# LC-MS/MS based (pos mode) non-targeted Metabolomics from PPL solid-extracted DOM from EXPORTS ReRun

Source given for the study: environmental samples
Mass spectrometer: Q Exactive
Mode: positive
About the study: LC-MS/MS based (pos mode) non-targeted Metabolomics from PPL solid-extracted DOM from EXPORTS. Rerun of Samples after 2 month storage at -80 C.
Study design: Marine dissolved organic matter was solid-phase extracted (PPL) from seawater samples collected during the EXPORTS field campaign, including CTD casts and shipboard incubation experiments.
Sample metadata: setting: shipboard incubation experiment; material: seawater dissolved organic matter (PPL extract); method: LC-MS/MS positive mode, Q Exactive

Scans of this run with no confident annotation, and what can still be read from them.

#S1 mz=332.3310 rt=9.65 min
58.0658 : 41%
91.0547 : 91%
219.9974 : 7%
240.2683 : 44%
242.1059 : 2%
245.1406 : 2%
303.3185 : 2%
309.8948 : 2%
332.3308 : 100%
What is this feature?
[M]+ of C23H42N; probably Benzyl-dimethyl-tetradecylammonium, CCCCCCCCCCCCCC[N+](C)(C)Cc1ccccc1 or a near isomer. Confidence 0.80.
Possible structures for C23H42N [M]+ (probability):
- Benzyl-dimethyl-tetradecylammonium, CCCCCCCCCCCCCC[N+](C)(C)Cc1ccccc1, p=0.80
- something else, p=0.20
Peaks:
- 332.3308 C23H42N+ precursor
- 240.2683 C16H34N+ (C7H8 lost)
- 91.0547 C7H7+
- 58.0658 C3H8N+

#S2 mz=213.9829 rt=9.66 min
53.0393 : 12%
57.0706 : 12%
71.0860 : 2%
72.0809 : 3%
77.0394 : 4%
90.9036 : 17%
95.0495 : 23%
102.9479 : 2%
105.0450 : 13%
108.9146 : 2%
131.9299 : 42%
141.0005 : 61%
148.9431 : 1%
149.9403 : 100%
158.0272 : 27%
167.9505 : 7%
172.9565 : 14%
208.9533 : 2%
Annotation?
Likely inorganic or metal-containing ion. This scan alone may not settle the call. Confidence 0.78.

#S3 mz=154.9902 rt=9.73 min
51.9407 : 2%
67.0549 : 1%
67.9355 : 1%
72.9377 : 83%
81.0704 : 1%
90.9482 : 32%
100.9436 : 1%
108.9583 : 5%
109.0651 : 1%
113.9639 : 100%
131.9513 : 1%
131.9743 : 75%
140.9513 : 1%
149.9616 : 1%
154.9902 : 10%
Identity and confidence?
Likely inorganic or metal-containing ion. Confidence 0.80.

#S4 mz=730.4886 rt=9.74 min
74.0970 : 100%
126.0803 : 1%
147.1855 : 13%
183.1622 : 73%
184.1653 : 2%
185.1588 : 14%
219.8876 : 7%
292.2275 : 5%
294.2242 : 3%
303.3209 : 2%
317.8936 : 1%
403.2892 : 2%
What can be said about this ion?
Tentative formulas, best first: C42H68NO9+ (score 0.50, explains 53%). If right, neutral C42H67NO9, [M+H]+. If C42H68NO9+: main product ions: 292.2275 C18H30NO2+, 74.0970 C4H12N+.

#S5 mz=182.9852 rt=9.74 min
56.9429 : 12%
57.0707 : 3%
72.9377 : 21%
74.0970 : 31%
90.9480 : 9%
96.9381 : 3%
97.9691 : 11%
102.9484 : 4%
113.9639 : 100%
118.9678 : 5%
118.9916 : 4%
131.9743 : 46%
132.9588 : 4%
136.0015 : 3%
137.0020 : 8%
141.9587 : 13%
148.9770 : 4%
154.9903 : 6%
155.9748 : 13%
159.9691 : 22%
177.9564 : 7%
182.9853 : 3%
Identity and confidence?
Likely inorganic or metal-containing ion. Confidence 0.80.

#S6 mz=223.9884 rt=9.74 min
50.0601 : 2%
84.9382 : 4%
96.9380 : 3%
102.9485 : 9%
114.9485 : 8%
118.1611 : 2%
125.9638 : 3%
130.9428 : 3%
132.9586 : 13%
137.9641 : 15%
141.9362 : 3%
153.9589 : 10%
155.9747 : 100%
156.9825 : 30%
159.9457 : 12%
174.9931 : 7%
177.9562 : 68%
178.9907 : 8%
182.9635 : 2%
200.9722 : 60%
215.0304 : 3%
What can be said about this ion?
Likely inorganic or metal-containing ion. Confidence 0.80.

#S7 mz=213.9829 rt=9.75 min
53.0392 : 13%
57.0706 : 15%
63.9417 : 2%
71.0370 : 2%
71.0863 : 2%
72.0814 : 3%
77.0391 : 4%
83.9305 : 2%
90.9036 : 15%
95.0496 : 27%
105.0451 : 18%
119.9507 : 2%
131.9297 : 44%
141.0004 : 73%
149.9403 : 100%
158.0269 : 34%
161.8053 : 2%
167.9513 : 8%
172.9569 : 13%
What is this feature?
Likely inorganic or metal-containing ion. This scan alone may not settle the call. Confidence 0.78.

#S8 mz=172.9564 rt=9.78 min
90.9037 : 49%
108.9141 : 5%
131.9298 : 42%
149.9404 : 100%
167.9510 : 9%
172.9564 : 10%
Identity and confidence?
Likely inorganic or metal-containing ion. Confidence 0.80.

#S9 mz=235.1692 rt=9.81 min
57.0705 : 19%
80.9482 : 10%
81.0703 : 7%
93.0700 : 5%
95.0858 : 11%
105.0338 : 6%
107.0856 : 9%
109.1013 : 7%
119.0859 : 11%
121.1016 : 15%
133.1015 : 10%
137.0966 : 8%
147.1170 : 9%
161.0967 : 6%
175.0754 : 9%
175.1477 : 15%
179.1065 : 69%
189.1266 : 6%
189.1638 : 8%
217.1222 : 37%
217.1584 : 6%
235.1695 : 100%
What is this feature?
C15H23O2+; most likely C15H22O2 as [M+H]+. No structure assigned. Confidence 0.84.
Possible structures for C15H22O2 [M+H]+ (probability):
- 3,5-Ditert-butyl-4-hydroxybenzaldehyde, CC(C)(C)c1cc(C=O)cc(C(C)(C)C)c1O, p=0.16
- 3,5-Di-tert-butylsalicylaldehyde, CC(C)(C)c1cc(C=O)c(O)c(C(C)(C)C)c1, p=0.04
- something else, p=0.80
Peaks:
- 235.1695 C15H23O2+ precursor
- 217.1584 C15H21O+ (H2O lost)
- 189.1638 C14H21+ (CH2O2 lost)
- 179.1065 C11H15O2+ (C4H8 lost)
- 175.1477 C13H19+ (C2H4O2 lost)
- 161.0967 C11H13O+ (C4H10O lost)
- 147.1170 C11H15+ (C4H8O2 lost)
- 137.0966 C9H13O+ (C6H10O lost)
- 133.1015 C10H13+
- 121.1016 C9H13+
- 119.0859 C9H11+
- 109.1013 C8H13+
- 107.0856 C8H11+
- 105.0338 C7H5O+
- 95.0858 C7H11+
- 93.0700 C7H9+
- 81.0703 C6H9+
- 57.0705 C4H9+

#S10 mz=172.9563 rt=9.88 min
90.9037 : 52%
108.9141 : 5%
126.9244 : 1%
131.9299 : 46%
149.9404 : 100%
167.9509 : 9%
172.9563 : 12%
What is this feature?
Likely inorganic or metal-containing ion. Confidence 0.80.

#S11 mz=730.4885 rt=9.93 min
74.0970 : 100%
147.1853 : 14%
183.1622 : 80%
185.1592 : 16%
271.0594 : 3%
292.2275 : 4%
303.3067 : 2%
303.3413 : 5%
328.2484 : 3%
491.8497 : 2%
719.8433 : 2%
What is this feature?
Tentative formulas, best first: C42H68NO9+ (score 0.57, explains 59%). If right, neutral C42H67NO9, [M+H]+. If C42H68NO9+: assigned ions: 292.2275 C18H30NO2+, 74.0970 C4H12N+.

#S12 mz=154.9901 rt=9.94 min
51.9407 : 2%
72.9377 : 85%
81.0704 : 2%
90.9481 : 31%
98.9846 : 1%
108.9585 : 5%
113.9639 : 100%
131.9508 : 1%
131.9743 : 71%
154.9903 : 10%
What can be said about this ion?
Likely inorganic or metal-containing ion. Confidence 0.80.

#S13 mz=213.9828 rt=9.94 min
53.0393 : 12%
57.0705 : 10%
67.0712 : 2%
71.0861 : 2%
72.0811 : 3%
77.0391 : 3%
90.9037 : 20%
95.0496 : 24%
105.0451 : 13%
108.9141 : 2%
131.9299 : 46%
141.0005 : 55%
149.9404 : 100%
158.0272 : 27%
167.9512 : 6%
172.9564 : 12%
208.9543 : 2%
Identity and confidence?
Likely inorganic or metal-containing ion. This scan alone may not settle the call. Confidence 0.78.

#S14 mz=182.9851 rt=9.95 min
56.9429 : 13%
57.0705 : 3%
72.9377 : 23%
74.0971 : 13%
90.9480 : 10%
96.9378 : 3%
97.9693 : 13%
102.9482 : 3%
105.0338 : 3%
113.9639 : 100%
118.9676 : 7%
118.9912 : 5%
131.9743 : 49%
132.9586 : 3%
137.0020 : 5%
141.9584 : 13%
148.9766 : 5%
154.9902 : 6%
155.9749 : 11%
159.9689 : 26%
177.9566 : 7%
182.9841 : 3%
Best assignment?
Likely inorganic or metal-containing ion. Confidence 0.80.

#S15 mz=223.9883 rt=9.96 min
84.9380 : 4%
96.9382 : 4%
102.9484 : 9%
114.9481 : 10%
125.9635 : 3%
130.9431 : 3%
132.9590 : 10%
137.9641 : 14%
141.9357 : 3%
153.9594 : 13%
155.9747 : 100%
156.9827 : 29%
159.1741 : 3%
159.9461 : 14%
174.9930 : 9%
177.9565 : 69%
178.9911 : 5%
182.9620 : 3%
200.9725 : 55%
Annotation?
Likely inorganic or metal-containing ion. Confidence 0.80.

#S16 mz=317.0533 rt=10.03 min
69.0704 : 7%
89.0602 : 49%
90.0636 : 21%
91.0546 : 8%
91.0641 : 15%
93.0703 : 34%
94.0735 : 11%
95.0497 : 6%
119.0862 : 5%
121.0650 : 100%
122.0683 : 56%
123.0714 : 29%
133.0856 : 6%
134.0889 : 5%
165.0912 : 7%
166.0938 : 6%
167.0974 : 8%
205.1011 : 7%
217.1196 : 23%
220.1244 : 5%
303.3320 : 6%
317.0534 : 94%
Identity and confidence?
Fragments with one fitting formula: 121.0650 C8H9O+, 95.0497 C6H7O+, 93.0703 C7H9+, 91.0546 C7H7+, 89.0602 C4H9O2+, 69.0704 C5H9+. Possible markers: 89.0602 (polyethylene glycol unit).

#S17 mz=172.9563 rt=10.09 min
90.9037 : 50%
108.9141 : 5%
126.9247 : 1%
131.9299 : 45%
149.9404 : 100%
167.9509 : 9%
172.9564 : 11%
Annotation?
Likely inorganic or metal-containing ion. Confidence 0.80.

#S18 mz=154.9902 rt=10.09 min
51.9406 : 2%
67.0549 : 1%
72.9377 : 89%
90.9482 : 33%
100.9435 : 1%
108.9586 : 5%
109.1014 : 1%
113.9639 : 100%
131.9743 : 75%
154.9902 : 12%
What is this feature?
Likely inorganic or metal-containing ion. Confidence 0.80.

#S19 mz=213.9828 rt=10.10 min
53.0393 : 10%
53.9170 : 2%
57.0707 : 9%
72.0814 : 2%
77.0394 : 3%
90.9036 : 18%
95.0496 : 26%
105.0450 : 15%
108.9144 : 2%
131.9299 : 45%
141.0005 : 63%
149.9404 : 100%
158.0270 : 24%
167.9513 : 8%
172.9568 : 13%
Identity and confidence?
Likely inorganic or metal-containing ion. This scan alone may not settle the call. Confidence 0.78.

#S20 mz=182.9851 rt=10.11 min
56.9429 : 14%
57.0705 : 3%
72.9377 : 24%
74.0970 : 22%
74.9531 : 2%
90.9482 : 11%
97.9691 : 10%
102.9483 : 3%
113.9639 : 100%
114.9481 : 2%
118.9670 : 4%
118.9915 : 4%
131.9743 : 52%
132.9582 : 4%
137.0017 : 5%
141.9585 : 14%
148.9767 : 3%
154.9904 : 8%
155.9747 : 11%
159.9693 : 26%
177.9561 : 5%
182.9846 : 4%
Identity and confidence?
Likely inorganic or metal-containing ion. Confidence 0.80.

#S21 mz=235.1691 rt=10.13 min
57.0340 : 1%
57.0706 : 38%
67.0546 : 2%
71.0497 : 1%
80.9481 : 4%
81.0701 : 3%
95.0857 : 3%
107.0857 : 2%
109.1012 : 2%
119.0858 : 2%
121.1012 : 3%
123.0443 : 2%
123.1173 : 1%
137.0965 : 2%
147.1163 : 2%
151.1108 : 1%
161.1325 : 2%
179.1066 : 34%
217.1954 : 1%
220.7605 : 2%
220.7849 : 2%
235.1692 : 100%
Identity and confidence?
[M+H]+ of C15H22O2, probably 3,5-Ditert-butyl-4-hydroxybenzaldehyde, CC(C)(C)c1cc(C=O)cc(C(C)(C)C)c1O. Confidence 0.84.
Possible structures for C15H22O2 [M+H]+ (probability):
- 3,5-Ditert-butyl-4-hydroxybenzaldehyde, CC(C)(C)c1cc(C=O)cc(C(C)(C)C)c1O, p=0.84
- 3,5-Di-tert-butylsalicylaldehyde, CC(C)(C)c1cc(C=O)c(O)c(C(C)(C)C)c1, p=0.06
- something else, p=0.10
Peaks:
- 235.1692 C15H23O2+ precursor
- 179.1066 C11H15O2+ (piece *c1cc(C=O)cc(C(C)(C)C)c1O)
- 161.1325 C12H17+ (C3H6O2 lost)
- 147.1163 C11H15+ (C4H8O2 lost)
- 137.0965 C9H13O+ (C6H10O lost)
- 123.0443 C7H7O2+
- 121.1012 C9H13+
- 119.0858 C9H11+
- 109.1012 C8H13+
- 107.0857 C8H11+
- 95.0857 C7H11+
- 81.0701 C6H9+
- 67.0546 C5H7+
- 57.0706 C4H9+ (piece *C(C)(C)C)

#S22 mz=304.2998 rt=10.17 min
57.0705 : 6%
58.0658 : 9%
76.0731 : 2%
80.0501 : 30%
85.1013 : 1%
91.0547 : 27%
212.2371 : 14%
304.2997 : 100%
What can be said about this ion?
[M]+ of C21H38N; probably Benzododecinium, CCCCCCCCCCCC[N+](C)(C)Cc1ccccc1 or a near isomer. Confidence 0.70.
Possible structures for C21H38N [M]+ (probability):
- Benzododecinium, CCCCCCCCCCCC[N+](C)(C)Cc1ccccc1, p=0.70
- Cetylpyridinium, CCCCCCCCCCCCCCCC[n+]1ccccc1, p=0.06
- something else, p=0.24
Peaks:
- 304.2997 C21H38N+ precursor
- 212.2371 C14H30N+ (C7H8 lost)
- 91.0547 C7H7+
- 85.1013 C6H13+
- 80.0501 C5H6N+
- 58.0658 C3H8N+
- 57.0705 C4H9+
